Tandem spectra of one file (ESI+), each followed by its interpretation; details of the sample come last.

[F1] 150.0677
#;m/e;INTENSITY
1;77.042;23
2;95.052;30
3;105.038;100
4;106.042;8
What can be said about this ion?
Best ion formula, uncertain: C7H8N3O+. This scan alone may not settle the call. Much of the strong signal is not assigned to this ion. Elutes at 3.7 min.

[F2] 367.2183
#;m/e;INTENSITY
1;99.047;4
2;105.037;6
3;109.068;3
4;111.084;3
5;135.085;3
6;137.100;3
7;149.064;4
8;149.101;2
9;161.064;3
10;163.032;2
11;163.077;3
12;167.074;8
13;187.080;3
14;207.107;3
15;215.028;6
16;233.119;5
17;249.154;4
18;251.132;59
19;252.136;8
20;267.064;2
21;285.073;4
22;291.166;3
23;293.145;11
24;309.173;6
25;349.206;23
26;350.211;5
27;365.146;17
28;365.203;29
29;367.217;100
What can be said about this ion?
Losses from the precursor: H2O to 349.206. Tentative formulas, best first: C16H36N2O3PS+ 0.14. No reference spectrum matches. Elutes at 3.8 min.

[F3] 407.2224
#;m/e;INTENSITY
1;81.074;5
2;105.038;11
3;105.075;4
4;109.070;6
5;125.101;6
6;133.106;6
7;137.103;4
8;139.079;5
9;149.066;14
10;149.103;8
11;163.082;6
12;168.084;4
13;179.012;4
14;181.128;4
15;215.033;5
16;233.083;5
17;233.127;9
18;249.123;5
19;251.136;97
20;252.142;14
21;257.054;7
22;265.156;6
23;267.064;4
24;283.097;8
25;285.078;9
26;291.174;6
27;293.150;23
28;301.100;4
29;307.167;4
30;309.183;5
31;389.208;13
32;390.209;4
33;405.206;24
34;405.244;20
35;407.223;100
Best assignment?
Tentative formulas, best first: C18H35N2O6S+ 0.16. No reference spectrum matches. Elutes at 4.1 min.

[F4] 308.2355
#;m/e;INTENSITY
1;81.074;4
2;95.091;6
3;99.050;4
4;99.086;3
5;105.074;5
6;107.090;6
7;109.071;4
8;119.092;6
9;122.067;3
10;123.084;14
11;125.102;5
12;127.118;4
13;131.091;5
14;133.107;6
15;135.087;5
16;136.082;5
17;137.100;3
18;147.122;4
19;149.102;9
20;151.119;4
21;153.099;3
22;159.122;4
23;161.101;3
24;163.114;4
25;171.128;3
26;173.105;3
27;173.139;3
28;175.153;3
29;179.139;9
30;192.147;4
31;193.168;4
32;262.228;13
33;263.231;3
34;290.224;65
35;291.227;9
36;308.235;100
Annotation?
Losses from the precursor: H2O to 290.224, CH2O2 to 262.228. Tentative formulas, best first: C17H30N3O2+ 0.29. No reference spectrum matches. Elutes at 4.2 min.

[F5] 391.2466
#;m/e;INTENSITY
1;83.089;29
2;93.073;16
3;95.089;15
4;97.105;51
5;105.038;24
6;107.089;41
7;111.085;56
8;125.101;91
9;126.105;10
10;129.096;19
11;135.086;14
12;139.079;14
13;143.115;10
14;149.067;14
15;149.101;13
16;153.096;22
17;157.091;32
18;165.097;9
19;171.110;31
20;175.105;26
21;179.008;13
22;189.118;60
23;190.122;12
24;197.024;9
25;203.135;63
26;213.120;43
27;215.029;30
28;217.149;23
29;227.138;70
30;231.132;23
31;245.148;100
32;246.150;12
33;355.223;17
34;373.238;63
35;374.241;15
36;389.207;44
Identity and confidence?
Best ion formula, uncertain: C21H36NaO5+. Another ion of the same compound would help confirm this. Much of the strong signal is not assigned to this ion. Elutes at 4.4 min.

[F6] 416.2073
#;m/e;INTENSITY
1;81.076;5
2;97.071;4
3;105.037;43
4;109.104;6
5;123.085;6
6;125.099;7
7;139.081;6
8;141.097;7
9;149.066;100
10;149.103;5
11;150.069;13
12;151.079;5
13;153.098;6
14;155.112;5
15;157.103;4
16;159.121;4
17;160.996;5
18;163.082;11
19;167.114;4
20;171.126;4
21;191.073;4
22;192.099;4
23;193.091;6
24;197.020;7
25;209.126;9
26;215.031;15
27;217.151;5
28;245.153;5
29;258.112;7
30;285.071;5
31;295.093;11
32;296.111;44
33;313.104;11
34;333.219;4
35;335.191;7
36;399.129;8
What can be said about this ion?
Best ion formula, uncertain: C23H30NO6+. Another ion of the same compound would help confirm this. Much of the strong signal is not assigned to this ion. Elutes at 4.5 min.

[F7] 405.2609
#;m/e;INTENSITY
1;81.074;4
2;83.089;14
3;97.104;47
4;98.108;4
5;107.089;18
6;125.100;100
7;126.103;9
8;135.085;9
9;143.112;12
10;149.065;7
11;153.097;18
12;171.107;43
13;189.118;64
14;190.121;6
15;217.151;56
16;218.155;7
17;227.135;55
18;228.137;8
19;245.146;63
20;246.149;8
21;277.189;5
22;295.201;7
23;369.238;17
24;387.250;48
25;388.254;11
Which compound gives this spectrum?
Losses from the precursor: H2O to 387.250, 2 H2O to 369.238. No confident formula. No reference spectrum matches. Elutes at 4.7 min.

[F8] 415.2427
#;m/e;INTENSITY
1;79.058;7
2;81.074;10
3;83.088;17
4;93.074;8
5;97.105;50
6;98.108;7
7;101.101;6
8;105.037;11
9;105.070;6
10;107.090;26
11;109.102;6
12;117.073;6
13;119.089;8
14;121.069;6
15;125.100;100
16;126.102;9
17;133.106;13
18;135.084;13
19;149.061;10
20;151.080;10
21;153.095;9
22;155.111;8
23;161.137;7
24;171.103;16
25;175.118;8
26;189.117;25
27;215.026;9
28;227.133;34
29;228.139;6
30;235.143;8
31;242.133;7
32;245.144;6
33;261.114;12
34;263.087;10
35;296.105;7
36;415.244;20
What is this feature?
Best ion formula, uncertain: C23H36NaO5+. Another ion of the same compound would help confirm this. Much of the strong signal is not assigned to this ion. Elutes at 4.9 min.

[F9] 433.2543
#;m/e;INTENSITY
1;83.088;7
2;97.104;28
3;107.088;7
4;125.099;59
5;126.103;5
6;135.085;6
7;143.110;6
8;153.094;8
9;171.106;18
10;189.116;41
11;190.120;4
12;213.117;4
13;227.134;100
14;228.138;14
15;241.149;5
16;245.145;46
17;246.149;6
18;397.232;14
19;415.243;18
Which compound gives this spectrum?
Losses from the precursor: H2O to 415.243, 2 H2O to 397.232. Fragments with one fitting formula: 107.088 C8H11+. No confident formula. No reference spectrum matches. Elutes at 4.9 min.

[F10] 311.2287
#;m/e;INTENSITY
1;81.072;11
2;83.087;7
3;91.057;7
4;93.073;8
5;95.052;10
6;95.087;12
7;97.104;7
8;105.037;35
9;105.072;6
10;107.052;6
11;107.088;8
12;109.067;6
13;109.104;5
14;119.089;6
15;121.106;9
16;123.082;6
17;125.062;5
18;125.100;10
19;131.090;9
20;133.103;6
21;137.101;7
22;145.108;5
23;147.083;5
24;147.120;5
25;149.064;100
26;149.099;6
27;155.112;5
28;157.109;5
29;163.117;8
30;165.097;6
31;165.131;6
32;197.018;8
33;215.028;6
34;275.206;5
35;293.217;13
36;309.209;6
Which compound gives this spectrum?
Losses from the precursor: H2O to 293.217. Fragments with one fitting formula: 109.067 C7H9O+, 95.087 C7H11+, 83.087 C6H11+, 81.072 C6H9+. No confident formula. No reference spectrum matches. Elutes at 4.9 min.

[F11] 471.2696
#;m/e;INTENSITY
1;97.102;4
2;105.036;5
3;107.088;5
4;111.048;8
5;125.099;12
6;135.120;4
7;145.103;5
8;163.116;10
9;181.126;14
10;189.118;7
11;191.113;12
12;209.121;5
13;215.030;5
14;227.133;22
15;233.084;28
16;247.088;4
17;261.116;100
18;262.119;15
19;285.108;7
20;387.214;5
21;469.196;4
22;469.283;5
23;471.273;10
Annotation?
Best ion formula, uncertain: C26H40NaO6+. This spectrum alone may not be enough to confirm it. Much of the strong signal is not assigned to this ion. Elutes at 5.0 min.

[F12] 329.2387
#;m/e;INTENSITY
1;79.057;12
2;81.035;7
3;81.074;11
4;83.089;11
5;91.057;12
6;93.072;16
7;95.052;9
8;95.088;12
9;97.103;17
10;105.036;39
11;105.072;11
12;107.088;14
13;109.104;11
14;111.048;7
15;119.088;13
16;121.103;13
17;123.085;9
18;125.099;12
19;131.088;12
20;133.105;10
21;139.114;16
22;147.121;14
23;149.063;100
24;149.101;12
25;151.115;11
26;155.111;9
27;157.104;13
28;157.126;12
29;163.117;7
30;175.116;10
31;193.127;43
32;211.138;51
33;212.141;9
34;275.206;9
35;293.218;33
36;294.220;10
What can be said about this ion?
Losses from the precursor: 2 H2O to 293.218. Fragments with one fitting formula: 121.103 C9H13+, 97.103 C7H13+, 81.035 C5H5O+. No confident formula. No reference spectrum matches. Elutes at 5.0 min.

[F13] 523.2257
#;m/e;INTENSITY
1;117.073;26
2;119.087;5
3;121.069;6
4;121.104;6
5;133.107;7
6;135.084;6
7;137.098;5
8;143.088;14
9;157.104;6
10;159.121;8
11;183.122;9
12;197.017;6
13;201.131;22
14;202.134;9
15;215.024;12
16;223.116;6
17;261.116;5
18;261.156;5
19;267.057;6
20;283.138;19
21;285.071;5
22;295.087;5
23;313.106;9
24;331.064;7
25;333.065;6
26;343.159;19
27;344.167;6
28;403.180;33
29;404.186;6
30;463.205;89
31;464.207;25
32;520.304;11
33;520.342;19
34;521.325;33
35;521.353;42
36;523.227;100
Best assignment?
Losses from the precursor: C2H4O2 to 463.205, C6H12O6 to 343.159. No confident formula. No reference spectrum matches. Elutes at 5.0 min.

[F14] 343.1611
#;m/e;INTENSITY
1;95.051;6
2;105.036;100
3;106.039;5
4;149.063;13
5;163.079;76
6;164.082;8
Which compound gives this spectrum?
Best ion formula, uncertain: C20H24ClN2O+. This scan alone may not settle the call. Confidence 0.67. Elutes at 5.0 min.
Annotated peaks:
- 95.051: C6H7O+

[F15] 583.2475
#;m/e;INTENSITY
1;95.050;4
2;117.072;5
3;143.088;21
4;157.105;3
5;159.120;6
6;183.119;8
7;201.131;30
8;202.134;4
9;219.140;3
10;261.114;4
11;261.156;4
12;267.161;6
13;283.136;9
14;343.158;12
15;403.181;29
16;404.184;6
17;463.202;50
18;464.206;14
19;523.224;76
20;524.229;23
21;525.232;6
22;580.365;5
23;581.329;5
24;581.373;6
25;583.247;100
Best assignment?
Losses from the precursor: C2H4O2 to 523.224, C6H12O6 to 403.181. No confident formula. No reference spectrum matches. Elutes at 5.1 min.

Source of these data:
Species: Homo sapiens
Instrument: maXis
Preparation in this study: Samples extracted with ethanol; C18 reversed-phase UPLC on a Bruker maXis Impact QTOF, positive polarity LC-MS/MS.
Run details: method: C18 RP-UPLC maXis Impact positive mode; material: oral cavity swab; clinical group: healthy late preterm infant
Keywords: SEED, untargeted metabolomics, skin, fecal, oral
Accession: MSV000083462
